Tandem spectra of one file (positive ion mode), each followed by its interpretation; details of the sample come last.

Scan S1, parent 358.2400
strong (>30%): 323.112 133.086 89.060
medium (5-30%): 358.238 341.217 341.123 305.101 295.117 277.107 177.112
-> Low-mass fragments fit 89.060 C4H9O2+. Possible markers: 89.060 (polyethylene glycol unit). Formula: undetermined. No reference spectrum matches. Elutes at 3.7 min.

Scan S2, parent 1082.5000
strong (>30%): 155.070 [C8H11O3+]
medium (5-30%): 345.153 [C16H25O8+] 259.117 [C12H19O6+] 255.122 [C13H19O5+] 241.106 [C12H17O5+] 173.080 [C8H13O4+] 169.086 [C9H13O3+] 87.044 [C4H7O2+] 83.049 [C5H7O+]
weak (<5%): 327.144 [C16H23O7+]
-> Ion formula probably C49H80NO25+. (p = 0.53). Elutes at 10.2 min.

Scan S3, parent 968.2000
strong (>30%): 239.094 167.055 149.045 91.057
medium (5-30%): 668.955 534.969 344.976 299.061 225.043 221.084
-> Reads as siloxane background ion. (p = 0.95). Elutes at 12.4 min.

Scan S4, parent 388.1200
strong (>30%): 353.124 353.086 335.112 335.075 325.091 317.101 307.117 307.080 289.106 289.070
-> Formula: undetermined. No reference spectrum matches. Elutes at 1.9 min.

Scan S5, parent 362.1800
strong (>30%): 345.167 327.158 155.070 [C8H11O3+]
medium (5-30%): 344.188 327.195 299.163 145.101 121.101 109.065 [C7H9O+] 105.070 [C8H9+]
-> Ion formula probably C16H28NO8+. (p = 0.56). Elutes at 8.1 min.

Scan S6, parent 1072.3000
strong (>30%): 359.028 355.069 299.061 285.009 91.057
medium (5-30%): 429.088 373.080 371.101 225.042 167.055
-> Reads as siloxane background ion. (p = 0.95). Elutes at 11.2 min.

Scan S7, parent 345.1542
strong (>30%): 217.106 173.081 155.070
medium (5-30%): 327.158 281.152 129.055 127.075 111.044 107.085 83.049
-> Possibly a dimer of the ion at 173.081. Ranked ion formulas (unconfirmed): C16H25O8+ 0.71. Assuming C16H25O8+: assigned ions: 217.106 C10H17O5+, 173.081 C8H13O4+, 155.070 C8H11O3+, 129.055 C6H9O3+, 127.075 C7H11O2+, 111.044 C6H7O2+, 107.085 C8H11+, 83.049 C5H7O+. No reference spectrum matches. Elutes at 7.5 min.

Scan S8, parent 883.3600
strong (>30%): 453.172 [C20H30NaO10+] 367.136 [C16H24NaO8+] 281.099 [C12H18NaO6+] 195.062 [C8H12NaO4+]
medium (5-30%): 711.283 625.247 539.210
weak (<5%): 797.315
-> C40H60NaO20+; most likely C40H60O20 as [M+Na]+. No structure assigned. Likely class: Carboxylic acids and derivatives. (p = 0.87). Elutes at 10.2 min.
Possible structures for C40H60O20 [M+Na]+ (probability): CC1CC(=O)OC(C)CC(=O)OC(C)CC(=O)OC(C)CC(=O)OC(C)CC(=O)OC(C)CC(=O)OC(C)CC(=O)OC(C)CC(=O)OC(C)CC(=O)OC(C)CC(=O)O1 (in silico) 0.17; something else 0.83

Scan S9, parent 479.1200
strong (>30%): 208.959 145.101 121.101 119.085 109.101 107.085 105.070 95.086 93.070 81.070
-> Low-mass fragments fit 119.085 C9H11+, 109.101 C8H13+, 107.085 C8H11+, 105.070 C8H9+, 95.086 C7H11+, 93.070 C7H9+, 81.070 C6H9+. Ranked ion formulas (unconfirmed): C13H28N4O11PS+ 0.43. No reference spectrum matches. Elutes at 10.9 min.

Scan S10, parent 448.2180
strong (>30%): 155.070 [C8H11O3+]
medium (5-30%): 431.243 413.232 404.248 395.221 145.101 133.101 109.065 [C7H9O+] 107.085 [C8H11+] 93.070 [C7H9+]
-> C20H34NO10+; most likely C20H30O10 as [M+NH4]+. No structure assigned. Another ion of the same compound would help confirm this. (p = 0.88). Elutes at 9.0 min.

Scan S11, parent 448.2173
strong (>30%): 405.201 285.241 [C17H33O3+ (C3HNO7 lost)] 114.091 104.107
medium (5-30%): 413.230 155.070 [C8H11O3+] 131.118 95.085 [C7H11+] 93.070 [C7H9+] 81.070 [C6H9+]
-> The ion is C20H34NO10+. A better scan would help confirm this. (p = 0.97). Elutes at 9.6 min.

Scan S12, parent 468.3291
strong (>30%): 468.331 [C24H47NNaO6+ (precursor)] 381.260 [C20H38NaO5+ (C4H9NO lost)] 365.266 [C20H38NaO4+ (C4H9NO2 lost)]
medium (5-30%): 409.254 [C21H38NaO6+ (C3H9N lost)] 107.085 [C8H11+] 104.107 [C5H14NO+] 95.085 [C7H11+]
weak (<5%): 199.170 [C12H23O2+] 133.101 119.085 [C9H11+]
-> Ion formula probably C24H47NNaO6+. (p = 0.53). Elutes at 10.0 min.

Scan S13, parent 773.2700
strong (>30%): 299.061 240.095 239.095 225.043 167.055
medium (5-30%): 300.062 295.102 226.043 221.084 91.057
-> Reads as siloxane background ion. (p = 0.95). Elutes at 13.0 min.

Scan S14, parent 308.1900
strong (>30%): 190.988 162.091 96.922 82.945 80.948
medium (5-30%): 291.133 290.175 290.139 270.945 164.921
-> Formula: undetermined. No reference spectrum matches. Elutes at 0.7 min.

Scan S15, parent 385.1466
strong (>30%): 385.146 [C16H26NaO9+ (precursor)] 213.073 [C8H14NaO5+ (C8H12O4 lost)]
medium (5-30%): 299.109 [C12H20NaO7+ (C4H6O2 lost)] 281.099 [C12H18NaO6+ (C4H8O3 lost)] 195.063 [C8H12NaO4+ (C8H14O5 lost)] 117.091 [C6H13O2+]
weak (<5%): 368.272 350.167 176.136 118.094
-> [M+Na]+ of C16H26O9; a weak lead is CC(O)CC(=O)OC(C)CC(=O)OC(C)CC(=O)OC(C)CC(=O)O or something close to it. Likely class: Carboxylic acids and derivatives. (p = 0.51). Elutes at 6.2 min.
Possible structures for C16H26O9 [M+Na]+ (probability): CC(O)CC(=O)OC(C)CC(=O)OC(C)CC(=O)OC(C)CC(=O)O 0.40; something else 0.60

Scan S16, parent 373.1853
strong (>30%): 173.081 [C8H13O4+] 155.070 [C8H11O3+]
medium (5-30%): 355.191 329.207 159.117 [C12H15+] 129.054 [C6H9O3+] 119.085 [C9H11+] 111.044 [C6H7O2+] 101.060 [C5H9O2+] 83.049 [C5H7O+]
-> C18H29O8+; most likely C18H28O8 as [M+H]+. No structure assigned. (p = 0.80). Elutes at 8.7 min.
Possible structures for C18H28O8 [M+H]+ (probability): O=C1CCCCC(=O)OCCOC(=O)CCCCC(=O)OCCCCO1 (in silico) 0.12; O=C1CCCCC(=O)OCCCCOC(=O)CCC(=O)OCCCCO1 (in silico) 0.03; something else 0.85

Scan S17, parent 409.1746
strong (>30%): 409.175 [C21H26N2NaO5+ (precursor)]
medium (5-30%): 159.117 [C12H15+] 157.101 [C12H13+] 123.117 [C9H15+] 121.101 109.101 [C8H13+] 107.085 [C8H11+] 105.070 [C8H9+] 95.085 [C7H11+] 81.070 [C6H9+]
-> Ion formula probably C21H26N2NaO5+. Another ion of the same compound would help confirm this. (p = 0.71). Elutes at 9.5 min.

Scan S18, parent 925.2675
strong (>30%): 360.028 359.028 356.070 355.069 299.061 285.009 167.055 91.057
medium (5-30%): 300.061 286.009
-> Reads as siloxane background ion. (p = 0.95). Elutes at 12.2 min.

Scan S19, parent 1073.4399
strong (>30%): 367.136 [C16H24NaO8+] 281.099 [C12H18NaO6+] 195.062 [C8H12NaO4+]
medium (5-30%): 1073.431 [C48H74NaO25+ (precursor)] 774.965 539.208 453.174 [C22H29O10+]
weak (<5%): 557.357 423.053 [C16H16NaO12+] 262.008
-> C48H74NaO25+; most likely C48H74O25 as [M+Na]+. No structure assigned. Likely class: Carboxylic acids and derivatives. A better scan would help confirm this. (p = 0.85). Elutes at 10.1 min.
Possible structures for C48H74O25 [M+Na]+ (probability): CC(O)CC(=O)OC(C)CC(=O)OC(C)CC(=O)OC(C)CC(=O)OC(C)CC(=O)OC(C)CC(=O)OC(C)CC(=O)OC(C)CC(=O)OC(C)CC(=O)OC(C)CC(=O)OC(C)CC(=O)OC(C)CC(=O)O (in silico) 0.18; something else 0.82

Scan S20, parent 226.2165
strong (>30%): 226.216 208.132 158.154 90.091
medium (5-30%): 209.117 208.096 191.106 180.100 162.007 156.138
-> Ion formula probably C14H28NO+. This spectrum alone may not be enough to confirm it. Elutes at 4.8 min.

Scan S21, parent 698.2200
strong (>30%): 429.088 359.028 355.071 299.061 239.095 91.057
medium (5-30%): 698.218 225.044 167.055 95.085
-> Reads as siloxane background ion. (p = 0.95). Elutes at 11.3 min.

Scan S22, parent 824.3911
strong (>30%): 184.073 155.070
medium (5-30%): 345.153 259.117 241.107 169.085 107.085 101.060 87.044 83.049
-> Low-mass fragments fit 155.070 C8H11O3+, 107.085 C8H11+, 101.060 C5H9O2+, 87.044 C4H7O2+, 83.049 C5H7O+. Formula: undetermined. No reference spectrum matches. Elutes at 9.8 min.
